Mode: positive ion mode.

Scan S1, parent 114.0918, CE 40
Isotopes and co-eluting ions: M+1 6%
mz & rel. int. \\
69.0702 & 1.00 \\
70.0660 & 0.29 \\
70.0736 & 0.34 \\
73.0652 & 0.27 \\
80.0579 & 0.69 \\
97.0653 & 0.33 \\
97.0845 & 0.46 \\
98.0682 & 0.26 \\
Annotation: Likely formula C6H11NO ([M+H]+, ion C6H12NO+). Retention time: 983 s.
Peak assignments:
  69.0702 = C5H9+ (loss of CH3NO)
  70.0660 = C4H8N+ (loss of C2H4O)
  73.0652 = C4H9O+ (loss of C2H3N)
  97.0653 = C6H9O+ (loss of NH3)

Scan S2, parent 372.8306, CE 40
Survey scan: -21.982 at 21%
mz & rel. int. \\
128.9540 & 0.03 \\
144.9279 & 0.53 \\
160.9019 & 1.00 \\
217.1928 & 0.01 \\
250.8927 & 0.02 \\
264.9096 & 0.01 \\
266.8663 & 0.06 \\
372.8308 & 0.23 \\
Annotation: Reads as inorganic or metal-containing ion. Retention time: 982 s.

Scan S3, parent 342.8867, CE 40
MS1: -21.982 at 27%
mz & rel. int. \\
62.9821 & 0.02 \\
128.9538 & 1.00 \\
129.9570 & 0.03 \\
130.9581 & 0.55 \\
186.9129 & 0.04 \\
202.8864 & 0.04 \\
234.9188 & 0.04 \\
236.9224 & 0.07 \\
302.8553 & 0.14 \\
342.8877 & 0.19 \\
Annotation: Reads as inorganic or metal-containing ion. Retention time: 976 s.

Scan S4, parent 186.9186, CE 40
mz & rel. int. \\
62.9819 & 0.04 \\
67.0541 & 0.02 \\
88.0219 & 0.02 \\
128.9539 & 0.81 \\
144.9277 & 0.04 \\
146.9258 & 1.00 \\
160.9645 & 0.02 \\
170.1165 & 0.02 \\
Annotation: Reads as inorganic or metal-containing ion. Retention time: 981 s.

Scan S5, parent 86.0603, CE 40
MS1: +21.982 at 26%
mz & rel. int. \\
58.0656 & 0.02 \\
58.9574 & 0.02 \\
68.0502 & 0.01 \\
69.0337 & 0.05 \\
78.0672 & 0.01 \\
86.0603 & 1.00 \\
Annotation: Likely formula C4H7NO ([M+H]+, ion C4H8NO+). Retention time: 978 s.
Peak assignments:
  58.0656 = C3H8N+ (loss of CO)
  68.0502 = C4H6N+ (loss of H2O)
  69.0337 = C4H5O+ (loss of NH3)
  86.0603 = C4H8NO+ precursor

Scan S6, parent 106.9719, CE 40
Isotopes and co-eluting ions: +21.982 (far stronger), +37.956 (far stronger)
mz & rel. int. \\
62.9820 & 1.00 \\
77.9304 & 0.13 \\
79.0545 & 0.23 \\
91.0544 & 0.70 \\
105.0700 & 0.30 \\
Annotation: Losses from the precursor: CO2 to 62.9820. No formula scored well. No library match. Retention time: 986 s.

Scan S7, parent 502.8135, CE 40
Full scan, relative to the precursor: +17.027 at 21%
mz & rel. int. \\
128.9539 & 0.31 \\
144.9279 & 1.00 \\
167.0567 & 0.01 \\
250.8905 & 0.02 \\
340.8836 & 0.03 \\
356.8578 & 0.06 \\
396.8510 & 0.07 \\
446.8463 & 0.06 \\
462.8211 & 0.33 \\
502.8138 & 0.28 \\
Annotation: Reads as inorganic or metal-containing ion. Retention time: 978 s.

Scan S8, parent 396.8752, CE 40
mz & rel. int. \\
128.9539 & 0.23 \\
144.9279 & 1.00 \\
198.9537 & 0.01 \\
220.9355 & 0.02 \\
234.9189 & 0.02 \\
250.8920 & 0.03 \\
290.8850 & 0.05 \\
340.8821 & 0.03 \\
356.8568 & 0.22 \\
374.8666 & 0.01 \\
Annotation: Reads as inorganic or metal-containing ion. The spectrum may be mixed. Retention time: 981 s.

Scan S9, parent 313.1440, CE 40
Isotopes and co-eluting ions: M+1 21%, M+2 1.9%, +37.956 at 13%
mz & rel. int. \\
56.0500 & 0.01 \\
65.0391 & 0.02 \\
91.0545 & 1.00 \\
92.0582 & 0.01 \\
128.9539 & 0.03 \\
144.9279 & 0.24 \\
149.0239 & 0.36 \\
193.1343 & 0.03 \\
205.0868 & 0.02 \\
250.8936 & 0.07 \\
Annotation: [M+H]+ of C19H20O4; probably Benzyl butyl phthalate, CCCCOC(=O)c1ccccc1C(=O)OCc1ccccc1 or a near isomer. Retention time: 983 s.
Peak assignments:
  91.0545 = C7H7+
  149.0239 = C8H5O3+
Ranked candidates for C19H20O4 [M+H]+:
  Benzyl butyl phthalate, CCCCOC(=O)c1ccccc1C(=O)OCc1ccccc1, p=0.84
  something else, p=0.16

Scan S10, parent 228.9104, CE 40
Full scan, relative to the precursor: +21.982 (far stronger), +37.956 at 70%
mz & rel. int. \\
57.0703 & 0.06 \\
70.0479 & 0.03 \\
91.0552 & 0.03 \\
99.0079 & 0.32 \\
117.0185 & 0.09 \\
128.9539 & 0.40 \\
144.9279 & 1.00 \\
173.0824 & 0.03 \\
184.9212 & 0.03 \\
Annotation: Reads as inorganic or metal-containing ion. Retention time: 980 s.

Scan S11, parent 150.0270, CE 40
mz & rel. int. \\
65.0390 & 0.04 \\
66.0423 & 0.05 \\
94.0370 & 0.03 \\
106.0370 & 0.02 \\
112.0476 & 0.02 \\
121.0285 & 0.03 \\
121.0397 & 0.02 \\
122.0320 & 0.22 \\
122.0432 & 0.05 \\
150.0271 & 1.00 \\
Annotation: Losses from the precursor: CO to 122.0320. No formula scored well. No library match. Retention time: 977 s.

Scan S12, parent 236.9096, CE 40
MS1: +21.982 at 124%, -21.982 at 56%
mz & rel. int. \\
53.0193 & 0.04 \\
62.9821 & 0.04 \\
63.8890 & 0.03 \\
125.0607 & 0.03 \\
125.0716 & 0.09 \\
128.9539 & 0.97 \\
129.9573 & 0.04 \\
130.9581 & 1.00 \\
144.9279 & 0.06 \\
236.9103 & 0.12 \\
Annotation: Reads as inorganic or metal-containing ion. Retention time: 981 s.

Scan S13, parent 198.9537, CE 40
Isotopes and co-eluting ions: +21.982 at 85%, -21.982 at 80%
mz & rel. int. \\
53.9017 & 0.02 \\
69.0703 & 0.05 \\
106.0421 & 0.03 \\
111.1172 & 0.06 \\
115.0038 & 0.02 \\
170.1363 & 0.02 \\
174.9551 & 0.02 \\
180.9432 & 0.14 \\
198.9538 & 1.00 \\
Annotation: [M+Na]+ of CH6O6P2, probably Medronic acid, O=P(O)(O)CP(=O)(O)O. Retention time: 978 s.

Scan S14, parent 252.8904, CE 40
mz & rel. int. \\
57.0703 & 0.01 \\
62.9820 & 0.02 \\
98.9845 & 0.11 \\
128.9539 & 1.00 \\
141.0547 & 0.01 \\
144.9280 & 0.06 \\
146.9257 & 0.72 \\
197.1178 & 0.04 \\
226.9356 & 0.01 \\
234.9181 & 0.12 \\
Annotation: Reads as inorganic or metal-containing ion. The spectrum may be mixed. Retention time: 982 s.

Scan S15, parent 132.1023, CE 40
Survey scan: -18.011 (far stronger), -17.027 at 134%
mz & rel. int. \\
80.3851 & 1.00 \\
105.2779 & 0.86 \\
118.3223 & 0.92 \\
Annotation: Composition C6H14NO2+; not identified further. A better scan would help confirm this. Much of the strong signal is not assigned to this ion. Retention time: 984 s.

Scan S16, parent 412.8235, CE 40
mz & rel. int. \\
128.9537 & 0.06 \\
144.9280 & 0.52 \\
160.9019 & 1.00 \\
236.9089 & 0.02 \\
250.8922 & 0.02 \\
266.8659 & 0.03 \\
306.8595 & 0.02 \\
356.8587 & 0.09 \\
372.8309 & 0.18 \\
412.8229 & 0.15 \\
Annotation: Reads as inorganic or metal-containing ion. Retention time: 983 s.

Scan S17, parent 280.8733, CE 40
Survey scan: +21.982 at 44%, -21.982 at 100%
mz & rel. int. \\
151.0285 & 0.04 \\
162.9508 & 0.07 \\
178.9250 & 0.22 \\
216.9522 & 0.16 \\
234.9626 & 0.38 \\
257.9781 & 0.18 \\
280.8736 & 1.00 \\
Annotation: Reads as inorganic or metal-containing ion. Retention time: 980 s.

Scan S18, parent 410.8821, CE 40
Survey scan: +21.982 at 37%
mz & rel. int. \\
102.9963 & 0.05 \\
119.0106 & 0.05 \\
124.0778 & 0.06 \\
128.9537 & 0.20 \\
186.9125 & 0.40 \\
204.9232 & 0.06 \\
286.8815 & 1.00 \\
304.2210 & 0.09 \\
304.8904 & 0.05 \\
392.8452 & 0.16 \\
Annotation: Reads as inorganic or metal-containing ion. Retention time: 978 s.

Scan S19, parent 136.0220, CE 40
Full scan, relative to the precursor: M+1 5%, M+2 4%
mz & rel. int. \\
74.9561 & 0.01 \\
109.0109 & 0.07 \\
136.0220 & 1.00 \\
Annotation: Composition C7H6NS+; not identified further. A better scan would help confirm this. Retention time: 985 s.
Peak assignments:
  109.0109 = C6H5S+ (loss of HCN)
  136.0220 = C7H6NS+ precursor

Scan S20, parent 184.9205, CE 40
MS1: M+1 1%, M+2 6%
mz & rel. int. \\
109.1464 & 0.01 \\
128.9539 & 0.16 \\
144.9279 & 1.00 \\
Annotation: Reads as inorganic or metal-containing ion. A better scan would help confirm this. Retention time: 984 s.

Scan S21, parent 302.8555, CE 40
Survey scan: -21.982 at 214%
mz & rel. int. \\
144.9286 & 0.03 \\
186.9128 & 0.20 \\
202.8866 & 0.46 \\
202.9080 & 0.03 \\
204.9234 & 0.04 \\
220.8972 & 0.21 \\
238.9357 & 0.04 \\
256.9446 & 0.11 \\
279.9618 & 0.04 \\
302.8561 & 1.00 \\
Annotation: Reads as inorganic or metal-containing ion. Retention time: 984 s.

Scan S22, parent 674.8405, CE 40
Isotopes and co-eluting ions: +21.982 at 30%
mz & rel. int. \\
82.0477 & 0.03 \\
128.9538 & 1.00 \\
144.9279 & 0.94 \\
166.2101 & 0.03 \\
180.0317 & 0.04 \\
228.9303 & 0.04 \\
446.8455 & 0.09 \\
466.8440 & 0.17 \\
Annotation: Reads as inorganic or metal-containing ion. Retention time: 977 s.

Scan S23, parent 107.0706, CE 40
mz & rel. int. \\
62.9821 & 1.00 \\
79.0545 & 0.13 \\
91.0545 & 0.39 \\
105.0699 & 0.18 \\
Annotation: Composition C4H11O3+; not identified further. A better scan would help confirm this. Much of the strong signal is not assigned to this ion. The spectrum may be mixed. Retention time: 983 s.

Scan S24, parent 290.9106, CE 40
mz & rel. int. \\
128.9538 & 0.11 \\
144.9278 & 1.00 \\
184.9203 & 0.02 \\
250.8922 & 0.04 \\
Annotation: Reads as inorganic or metal-containing ion. The spectrum may be mixed. Retention time: 979 s.

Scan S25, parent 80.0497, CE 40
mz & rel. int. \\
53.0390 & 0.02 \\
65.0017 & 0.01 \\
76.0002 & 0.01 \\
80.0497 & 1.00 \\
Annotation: Composition C5H6N+; not identified further. The spectrum may be mixed. Retention time: 985 s.

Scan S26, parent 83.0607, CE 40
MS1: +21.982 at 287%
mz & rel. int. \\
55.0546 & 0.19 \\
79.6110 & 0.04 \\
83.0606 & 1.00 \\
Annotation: Composition C4H7N2+; not identified further. A better scan would help confirm this. Retention time: 985 s.

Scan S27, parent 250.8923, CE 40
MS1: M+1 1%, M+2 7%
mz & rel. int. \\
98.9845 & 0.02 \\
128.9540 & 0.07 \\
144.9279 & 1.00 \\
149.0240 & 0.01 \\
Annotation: Reads as inorganic or metal-containing ion. Retention time: 982 s.

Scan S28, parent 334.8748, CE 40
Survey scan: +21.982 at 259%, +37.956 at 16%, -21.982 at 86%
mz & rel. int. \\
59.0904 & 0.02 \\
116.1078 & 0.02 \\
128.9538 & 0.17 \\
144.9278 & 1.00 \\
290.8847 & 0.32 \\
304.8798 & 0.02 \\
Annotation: Reads as inorganic or metal-containing ion. Retention time: 976 s.

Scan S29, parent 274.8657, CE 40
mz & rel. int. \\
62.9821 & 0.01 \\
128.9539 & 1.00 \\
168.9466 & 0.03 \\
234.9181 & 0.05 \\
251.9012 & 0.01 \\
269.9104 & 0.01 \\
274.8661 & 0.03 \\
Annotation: Reads as inorganic or metal-containing ion. The spectrum may be mixed. Retention time: 985 s.

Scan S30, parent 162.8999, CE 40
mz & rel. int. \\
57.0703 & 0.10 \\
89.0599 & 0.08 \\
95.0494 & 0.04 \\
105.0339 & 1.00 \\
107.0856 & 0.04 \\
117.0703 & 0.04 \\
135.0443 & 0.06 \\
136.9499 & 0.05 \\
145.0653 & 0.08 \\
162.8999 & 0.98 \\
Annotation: No formula scored well. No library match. The spectrum may be mixed. Retention time: 982 s.

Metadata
MS platform: Thermo Q Exactive HF-X Orbitrap
Study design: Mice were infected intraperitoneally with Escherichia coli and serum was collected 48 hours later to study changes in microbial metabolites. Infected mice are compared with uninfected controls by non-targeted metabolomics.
Run details: method: positive ion data-dependent MS/MS; run type: pooled QC; material: Blood (serum); chromatography: HILIC; SeQuant ZIC- pHILIC (150 x 2.1mm,5um)
Data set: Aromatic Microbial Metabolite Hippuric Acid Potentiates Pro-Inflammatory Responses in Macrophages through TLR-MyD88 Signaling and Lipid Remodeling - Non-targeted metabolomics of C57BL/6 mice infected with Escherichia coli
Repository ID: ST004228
